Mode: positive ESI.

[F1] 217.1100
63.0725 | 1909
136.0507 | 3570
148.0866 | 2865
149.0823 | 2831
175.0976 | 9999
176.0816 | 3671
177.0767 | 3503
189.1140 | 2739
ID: Losses from the precursor: CO to 189.1140. Low-mass fragments fit 149.0823 C7H9N4+, 148.0866 C8H10N3+. No formula scored well. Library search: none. tR 11.7 min.

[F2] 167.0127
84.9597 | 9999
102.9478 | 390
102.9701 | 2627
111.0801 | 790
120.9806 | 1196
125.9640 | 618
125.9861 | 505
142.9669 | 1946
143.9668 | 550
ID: Reads as inorganic or metal-containing ion. tR 4.8 min.

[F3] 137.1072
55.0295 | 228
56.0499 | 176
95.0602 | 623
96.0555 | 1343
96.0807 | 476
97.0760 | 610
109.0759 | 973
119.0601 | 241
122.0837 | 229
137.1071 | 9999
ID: Ion formula C8H13N2+; adduct and structure open. tR 11.8 min.
Annotated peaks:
- m/z 137.1071 C8H13N2+ (precursor)
- m/z 122.0837 C7H10N2+•
- m/z 109.0759 C6H9N2+ (C2H4 lost)
- m/z 97.0760 C5H9N2+ (C3H4 lost)
- m/z 96.0807 C6H10N+ (C2H3N lost)
- m/z 95.0602 C5H7N2+ (C3H6 lost)
- m/z 56.0499 C3H6N+ (C5H7N lost)
- m/z 55.0295 C2H3N2+ (C6H10 lost)

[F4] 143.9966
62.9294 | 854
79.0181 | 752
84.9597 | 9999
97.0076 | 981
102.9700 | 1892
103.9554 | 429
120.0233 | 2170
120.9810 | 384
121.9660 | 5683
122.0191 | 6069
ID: Reads as inorganic or metal-containing ion. A better scan would help confirm this. tR 3.7 min.

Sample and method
Acquired on: Q Exactive
This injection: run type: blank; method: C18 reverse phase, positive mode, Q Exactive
Title: ONR Primary - plasma
